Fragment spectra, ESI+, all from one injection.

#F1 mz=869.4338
83.0496 : 0.08 [C5H7O+], 89.0602 : 0.12 [C4H9O2+], 101.0601 : 0.03, 111.0442 : 0.16 [C6H7O2+], 127.0753 : 0.05 [C7H11O2+], 129.0546 : 0.05 [C6H9O3+], 133.0858 : 0.06, 137.0596 : 0.05 [C8H9O2+], 155.0701 : 1.00, 156.0735 : 0.08, 173.0807 : 0.35 [C8H13O4+], 174.0840 : 0.03, 199.0962 : 0.05 [C10H15O4+], 217.1068 : 0.28 [C10H17O5+], 218.1102 : 0.03, 261.1328 : 0.09 [C12H21O6+], 389.1798 : 0.06 [C18H29O9+], 433.2064 : 0.07 [C20H33O10+]
Result: Tentative composition C40H69O20+. Another ion of the same compound would help confirm this. Retention 5.0 min.

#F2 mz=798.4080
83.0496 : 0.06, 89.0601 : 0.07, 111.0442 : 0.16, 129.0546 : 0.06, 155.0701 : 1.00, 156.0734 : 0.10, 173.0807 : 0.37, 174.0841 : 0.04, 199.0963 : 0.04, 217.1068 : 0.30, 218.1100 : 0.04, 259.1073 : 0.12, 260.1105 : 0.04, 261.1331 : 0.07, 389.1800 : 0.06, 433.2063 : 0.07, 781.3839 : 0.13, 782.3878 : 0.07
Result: Precursor loses NH3 to 781.3839. Fragments with one fitting formula: 89.0601 C4H9O2+. Retention 4.9 min.

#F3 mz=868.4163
83.0496 : 0.09 [C5H7O+], 101.0600 : 0.07 [C5H9O2+], 111.0442 : 0.36 [C6H7O2+], 129.0546 : 0.18 [C6H9O3+], 155.0701 : 1.00, 156.0734 : 0.08, 173.0807 : 0.54 [C8H13O4+], 185.0806 : 0.19 [C9H13O4+], 217.1068 : 0.39 [C10H17O5+], 229.1066 : 0.11 [C11H17O5+], 261.1328 : 0.07 [C12H21O6+], 389.1800 : 0.11 [C18H29O9+], 401.1801 : 0.28 [C19H29O9+], 402.1830 : 0.07, 433.2062 : 0.20 [C20H33O10+], 617.2796 : 0.09 [C29H45O14+], 833.3787 : 0.10 [C39H61O19+], 851.3885 : 0.07 [C39H63O20+]
Result: Tentative composition C39H66NO20+. Retention 5.1 min.

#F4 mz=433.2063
83.0496 : 0.07 [C5H7O+], 101.0600 : 0.02, 111.0442 : 0.16 [C6H7O2+], 127.0754 : 0.04 [C7H11O2+], 129.0546 : 0.04, 155.0701 : 1.00, 156.0735 : 0.10, 173.0806 : 0.21 [C8H13O4+], 174.0841 : 0.02, 217.1067 : 0.16 [C10H17O5+], 218.1100 : 0.02, 261.1326 : 0.03, 345.1539 : 0.02, 389.1799 : 0.08 [C18H29O9+], 433.2062 : 0.34 [C20H33O10+ (precursor)]
Result: [M+H]+ of C20H32O10; best candidate, uncertain: 1,4,7,14,17,20-hexaoxacyclohexacosane-8,13,21,26-tetrone, O=C1CCCCC(=O)OCCOCCOC(=O)CCCCC(=O)OCCOCCO1. Class: Carboxylic acids and derivatives. Retention 4.9 min.
Chance of each structure for C20H32O10 [M+H]+: 0.67 1,4,7,14,17,20-hexaoxacyclohexacosane-8,13,21,26-tetrone, O=C1CCCCC(=O)OCCOCCOC(=O)CCCCC(=O)OCCOCCO1; 0.33 other

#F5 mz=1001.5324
83.0497 : 0.08 [C5H7O+], 89.0602 : 0.18, 111.0443 : 0.15 [C6H7O2+], 127.0754 : 0.05 [C7H11O2+], 129.0546 : 0.06 [C6H9O3+], 133.0859 : 0.09, 137.0596 : 0.07 [C8H9O2+], 155.0701 : 1.00, 156.0735 : 0.08, 173.0808 : 0.32 [C8H13O4+], 181.0856 : 0.04, 199.0963 : 0.06 [C10H15O4+], 217.1068 : 0.28 [C10H17O5+], 261.1329 : 0.11, 352.1164 : 0.06, 389.1801 : 0.07, 433.2068 : 0.07, 477.2318 : 0.03
Result: Tentative composition C47H73N10O14+. This spectrum alone may not be enough to confirm it. Retention 5.0 min.
Chance of each structure for C47H72N10O14 [M+H]+: 0.20 CC(C)CC(NC(=O)C(NC(=O)C1CCCN1C(=O)C(CCC(=O)O)NC(=O)C(CCC(N)=O)NC(=O)C(N)Cc1ccc(O)cc1)C(C)C)C(=O)NCC(=O)N1CCCC1C(=O)NC(C(=O)O)C(C)C; 0.80 other

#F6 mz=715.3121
83.0505 : 0.01 [C5H7O+], 89.0601 : 0.02 [C4H9O2+], 100.0533 : 0.01, 103.0757 : 0.01 [C5H11O2+], 111.0442 : 0.02 [C6H7O2+], 129.0546 : 0.01 [C6H9O3+], 133.0875 : 0.01, 155.0700 : 0.07, 156.0758 : 0.01, 173.0806 : 0.03 [C8H13O4+], 199.0988 : 0.01, 208.1015 : 0.02, 217.1067 : 0.03, 218.1132 : 0.01, 219.0760 : 0.02, 261.1328 : 0.01, 434.2182 : 0.01, 715.3135 : 1.00 [C32H52NaO16+ (precursor)]
Result: C32H52NaO16+; most likely C32H52O16 as [M+Na]+. No structure assigned. Another ion of the same compound would help confirm this. Retention 5.0 min.

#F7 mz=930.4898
83.0496 : 0.05 [C5H7O+], 89.0601 : 0.15 [C4H9O2+], 111.0442 : 0.16 [C6H7O2+], 129.0546 : 0.05 [C6H9O3+], 133.0859 : 0.08, 137.0596 : 0.06 [C8H9O2+], 155.0701 : 1.00, 156.0735 : 0.08, 173.0807 : 0.38 [C8H13O4+], 199.0962 : 0.06 [C10H15O4+], 217.1068 : 0.34 [C10H17O5+], 261.1328 : 0.13 [C12H21O6+], 389.1797 : 0.09 [C18H29O9+], 433.2060 : 0.10 [C20H33O10+], 477.2328 : 0.04 [C22H37O11+], 649.3046 : 0.04 [C30H49O15+], 693.3325 : 0.05 [C32H53O16+], 913.4617 : 0.08 [C42H73O21+]
Result: Tentative composition C42H76NO21+. Retention 5.0 min.

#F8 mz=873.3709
101.0607 : 0.01 [C5H9O2+], 111.0441 : 0.01 [C6H7O2+], 129.0562 : 0.01, 149.0727 : 0.01, 155.0702 : 0.03, 173.0810 : 0.01 [C8H13O4+], 217.1063 : 0.01, 423.1622 : 0.02, 473.1985 : 0.03, 474.2033 : 0.01, 601.2552 : 0.01 [C21H45O19+], 689.3152 : 0.01, 817.3448 : 0.02, 818.3515 : 0.01 [C36H59NaO19+•], 873.3710 : 1.00 [C39H62NaO20+ (precursor)]
Result: Tentative composition C39H62NaO20+. Another ion of the same compound would help confirm this. Retention 5.1 min.

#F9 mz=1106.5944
83.0496 : 0.07 [C5H7O+], 89.0602 : 0.22 [C4H9O2+], 111.0442 : 0.16 [C6H7O2+], 127.0754 : 0.05 [C7H11O2+], 129.0547 : 0.06 [C6H9O3+], 133.0859 : 0.13, 137.0597 : 0.09 [C8H9O2+], 155.0701 : 1.00, 156.0735 : 0.08, 173.0807 : 0.39 [C8H13O4+], 181.0856 : 0.05 [C10H13O3+], 199.0963 : 0.07 [C10H15O4+], 217.1068 : 0.31 [C10H17O5+], 261.1329 : 0.14 [C12H21O6+], 389.1797 : 0.08 [C18H29O9+], 433.2067 : 0.08 [C20H33O10+], 477.2335 : 0.05 [C22H37O11+], 693.3323 : 0.05 [C32H53O16+]
Result: C50H92NO25+; most likely C50H88O25 as [M+NH4]+. No structure assigned. Retention 5.0 min.

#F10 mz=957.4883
83.0497 : 0.07 [C5H7O+], 89.0602 : 0.17 [C4H9O2+], 109.0651 : 0.03, 111.0443 : 0.16 [C6H7O2+], 127.0754 : 0.05 [C7H11O2+], 129.0547 : 0.06 [C6H9O3+], 133.0859 : 0.08, 137.0596 : 0.07 [C8H9O2+], 155.0701 : 1.00, 156.0735 : 0.08, 173.0807 : 0.35 [C8H13O4+], 181.0857 : 0.04, 199.0963 : 0.06 [C10H15O4+], 217.1068 : 0.28 [C10H17O5+], 218.1102 : 0.03, 261.1330 : 0.11 [C12H21O6+], 389.1805 : 0.07 [C18H29O9+], 433.2065 : 0.08 [C20H33O10+]
Result: Tentative composition C44H77O22+. Another ion of the same compound would help confirm this. Retention 5.0 min.

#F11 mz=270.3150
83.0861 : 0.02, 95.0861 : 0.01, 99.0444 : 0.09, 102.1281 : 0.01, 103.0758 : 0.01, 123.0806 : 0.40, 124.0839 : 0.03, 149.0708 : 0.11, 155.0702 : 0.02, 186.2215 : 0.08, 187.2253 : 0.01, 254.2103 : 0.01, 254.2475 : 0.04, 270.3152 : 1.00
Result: Tentative composition C18H40N+. Retention 4.9 min.

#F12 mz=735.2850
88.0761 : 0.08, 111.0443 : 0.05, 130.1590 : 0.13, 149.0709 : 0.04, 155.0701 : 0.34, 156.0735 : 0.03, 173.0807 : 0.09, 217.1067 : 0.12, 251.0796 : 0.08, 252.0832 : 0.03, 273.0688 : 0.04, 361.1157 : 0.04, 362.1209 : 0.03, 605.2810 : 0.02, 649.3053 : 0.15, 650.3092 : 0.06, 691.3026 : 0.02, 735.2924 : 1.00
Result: Fragments with one fitting formula: 130.1590 C8H20N+, 88.0761 C4H10NO+. Retention 4.9 min.

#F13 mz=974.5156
83.0496 : 0.06 [C5H7O+], 89.0601 : 0.17 [C4H9O2+], 109.0649 : 0.03, 111.0442 : 0.16 [C6H7O2+], 127.0753 : 0.04 [C7H11O2+], 129.0545 : 0.05 [C6H9O3+], 133.0858 : 0.08, 137.0595 : 0.07 [C8H9O2+], 155.0700 : 1.00, 156.0734 : 0.08, 173.0806 : 0.37 [C8H13O4+], 181.0855 : 0.04 [C10H13O3+], 199.0961 : 0.06 [C10H15O4+], 217.1067 : 0.29 [C10H17O5+], 261.1328 : 0.12 [C12H21O6+], 389.1798 : 0.07 [C18H29O9+], 433.2061 : 0.08 [C20H33O10+], 957.4885 : 0.04
Result: Tentative composition C44H80NO22+. Retention 5.0 min.

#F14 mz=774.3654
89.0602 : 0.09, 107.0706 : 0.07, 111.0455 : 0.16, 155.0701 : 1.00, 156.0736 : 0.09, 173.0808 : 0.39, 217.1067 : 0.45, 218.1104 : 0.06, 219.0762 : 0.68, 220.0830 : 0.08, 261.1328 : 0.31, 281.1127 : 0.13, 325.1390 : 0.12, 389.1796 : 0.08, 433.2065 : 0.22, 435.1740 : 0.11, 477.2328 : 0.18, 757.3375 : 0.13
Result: Precursor loses NH3 to 757.3375. Fragments with one fitting formula: 107.0706 C4H11O3+, 89.0602 C4H9O2+. Retention 4.8 min.

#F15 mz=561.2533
83.0496 : 0.10 [C5H7O+], 101.0600 : 0.05 [C5H9O2+], 111.0442 : 0.25 [C6H7O2+], 113.0598 : 0.03, 127.0754 : 0.06 [C7H11O2+], 129.0546 : 0.08 [C6H9O3+], 155.0701 : 1.00, 156.0735 : 0.09, 173.0807 : 0.94 [C8H13O4+], 174.0840 : 0.09, 199.0962 : 0.03, 217.1067 : 0.28, 218.1101 : 0.04, 345.1538 : 0.04, 389.1802 : 0.04, 561.2534 : 0.13 [C24H42NaO13+ (precursor)]
Result: Tentative composition C24H42NaO13+. Another ion of the same compound would help confirm this. Retention 4.9 min.

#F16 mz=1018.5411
83.0496 : 0.06 [C5H7O+], 89.0601 : 0.19 [C4H9O2+], 109.0650 : 0.04, 111.0442 : 0.16 [C6H7O2+], 127.0754 : 0.04 [C7H11O2+], 129.0546 : 0.05 [C6H9O3+], 133.0858 : 0.10, 137.0596 : 0.08 [C8H9O2+], 155.0701 : 1.00, 156.0734 : 0.08, 173.0807 : 0.37 [C8H13O4+], 181.0856 : 0.05 [C10H13O3+], 199.0962 : 0.07 [C10H15O4+], 217.1067 : 0.29 [C10H17O5+], 261.1328 : 0.13 [C12H21O6+], 389.1798 : 0.07 [C18H29O9+], 433.2063 : 0.08 [C20H33O10+], 477.2323 : 0.04 [C22H37O11+]
Result: Tentative composition C46H84NO23+. Retention 5.0 min.

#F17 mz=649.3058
83.0497 : 0.06 [C5H7O+], 101.0601 : 0.02, 111.0443 : 0.16 [C6H7O2+], 127.0755 : 0.04 [C7H11O2+], 129.0546 : 0.03, 155.0701 : 1.00, 156.0735 : 0.09, 173.0807 : 0.24 [C8H13O4+], 174.0841 : 0.02, 199.0962 : 0.03, 217.1068 : 0.32 [C10H17O5+], 218.1101 : 0.04, 261.1334 : 0.02, 389.1804 : 0.04 [C18H29O9+], 433.2059 : 0.04, 605.2805 : 0.04 [C28H45O14+], 649.3055 : 0.17 [C30H49O15+ (precursor)]
Result: Tentative composition C30H49O15+. Retention 5.0 min.
Chance of each structure for C30H48O15 [M+H]+: 0.22 O=C1CCCCC(=O)OCCOCCOC(=O)CCCCC(=O)OCCOCCOC(=O)CCCCC(=O)OCCOCCO1 (in silico); 0.78 other

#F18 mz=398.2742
85.0653 : 0.06 [C5H9O+], 87.0454 : 0.12 [C4H7O2+], 89.0601 : 0.14 [C4H9O2+], 101.0612 : 0.05, 103.0757 : 1.00 [C5H11O2+], 104.0803 : 0.04, 111.0455 : 0.05 [C6H7O2+], 117.0922 : 0.03, 129.0562 : 0.05, 129.0913 : 0.07 [C7H13O2+], 133.0875 : 0.05, 147.0667 : 0.04, 147.1014 : 0.33 [C7H15O3+], 149.0726 : 0.07, 155.0706 : 0.10, 163.0295 : 0.04, 219.0795 : 0.05, 398.2749 : 0.09 [C18H40NO8+ (precursor)]
Result: [M+NH4]+ of C18H36O8; best candidate, uncertain: C=CCOCCOCCOCCOCCOCCOCCOCCOC. Class: Organooxygen compounds. A better scan would help confirm this. Retention 4.9 min.
Chance of each structure for C18H36O8 [M+NH4]+: 0.58 C=CCOCCOCCOCCOCCOCCOCCOCCOC; 0.42 other

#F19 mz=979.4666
155.0701 : 0.02, 156.0736 : 0.01, 352.1162 : 0.01, 547.2702 : 0.01 [C24H44NaO12+], 979.4708 : 1.00 [C44H76NaO22+ (precursor)]
Result: Tentative composition C44H76NaO22+. Another ion of the same compound would help confirm this. Retention 5.0 min.

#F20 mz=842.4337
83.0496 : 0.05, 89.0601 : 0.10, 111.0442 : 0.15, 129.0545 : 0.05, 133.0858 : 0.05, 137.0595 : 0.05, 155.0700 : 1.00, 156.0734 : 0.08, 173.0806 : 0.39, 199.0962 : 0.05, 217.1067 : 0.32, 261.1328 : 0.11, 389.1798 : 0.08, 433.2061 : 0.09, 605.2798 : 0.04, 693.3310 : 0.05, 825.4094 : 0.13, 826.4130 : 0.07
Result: Precursor loses NH3 to 825.4094. Fragments with one fitting formula: 89.0601 C4H9O2+. Retention 4.9 min.

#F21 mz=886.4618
83.0496 : 0.06 [C5H7O+], 89.0601 : 0.13 [C4H9O2+], 111.0442 : 0.16 [C6H7O2+], 127.0753 : 0.04 [C7H11O2+], 129.0546 : 0.05 [C6H9O3+], 133.0858 : 0.07, 137.0595 : 0.06 [C8H9O2+], 155.0700 : 1.00, 156.0734 : 0.08, 173.0806 : 0.38 [C8H13O4+], 199.0962 : 0.05 [C10H15O4+], 217.1067 : 0.30 [C10H17O5+], 261.1328 : 0.11 [C12H21O6+], 389.1801 : 0.07 [C18H29O9+], 433.2062 : 0.08 [C20H33O10+], 693.3319 : 0.04, 869.4359 : 0.08 [C40H69O20+], 870.4392 : 0.04 [C39H68NO20+]
Result: Tentative composition C40H72NO20+. Retention 4.9 min.

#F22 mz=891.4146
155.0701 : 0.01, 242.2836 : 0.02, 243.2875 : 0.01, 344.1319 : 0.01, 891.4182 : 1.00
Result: Tentative composition C40H68NaO20+. Another ion of the same compound would help confirm this. Retention 5.0 min.

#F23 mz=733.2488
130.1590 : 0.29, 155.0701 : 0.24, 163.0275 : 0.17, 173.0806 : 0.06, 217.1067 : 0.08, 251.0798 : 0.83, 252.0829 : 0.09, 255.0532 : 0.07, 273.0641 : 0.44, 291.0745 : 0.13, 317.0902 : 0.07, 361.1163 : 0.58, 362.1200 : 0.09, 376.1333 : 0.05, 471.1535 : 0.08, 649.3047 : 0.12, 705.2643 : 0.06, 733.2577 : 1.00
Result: Fragments with one fitting formula: 130.1590 C8H20N+. Formula candidates: C27H45N2O21+, score 0.11. Retention 4.9 min.

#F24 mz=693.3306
83.0496 : 0.07 [C5H7O+], 101.0599 : 0.02, 111.0442 : 0.17 [C6H7O2+], 127.0753 : 0.04 [C7H11O2+], 129.0546 : 0.03, 155.0701 : 1.00, 156.0735 : 0.09, 173.0807 : 0.26 [C8H13O4+], 174.0841 : 0.02, 199.0962 : 0.03, 217.1067 : 0.28 [C10H17O5+], 218.1100 : 0.03, 261.1330 : 0.08 [C12H21O6+], 389.1800 : 0.04 [C18H29O9+], 433.2060 : 0.05 [C20H33O10+], 605.2793 : 0.03, 649.3055 : 0.07 [C30H49O15+], 693.3314 : 0.10 [C32H53O16+ (precursor)]
Result: C32H53O16+; most likely C32H52O16 as [M+H]+. No structure assigned. Retention 4.9 min.

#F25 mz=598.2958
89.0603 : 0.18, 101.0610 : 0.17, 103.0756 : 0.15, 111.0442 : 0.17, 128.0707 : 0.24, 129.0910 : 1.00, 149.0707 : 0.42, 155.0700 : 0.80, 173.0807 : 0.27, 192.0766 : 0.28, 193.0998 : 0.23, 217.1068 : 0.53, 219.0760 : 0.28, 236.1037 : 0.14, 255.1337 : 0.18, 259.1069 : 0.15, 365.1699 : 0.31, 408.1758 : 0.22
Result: Fragments with one fitting formula: 101.0610 C5H9O2+, 89.0603 C4H9O2+. Often a marker: 89.0603 (polyethylene glycol unit); isomers are possible. Retention 4.9 min.

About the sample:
Sample origin: Homo sapiens
Mass spectrometer: Q Exactive
Study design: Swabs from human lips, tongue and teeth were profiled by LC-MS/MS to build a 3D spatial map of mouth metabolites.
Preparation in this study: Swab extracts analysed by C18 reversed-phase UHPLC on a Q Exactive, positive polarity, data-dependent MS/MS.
Method: C18 RP-UHPLC, Q Exactive, positive mode
Material: mouth swab
Study: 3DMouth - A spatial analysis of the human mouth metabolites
Keywords: Human, Swab, Mouth, Teeth
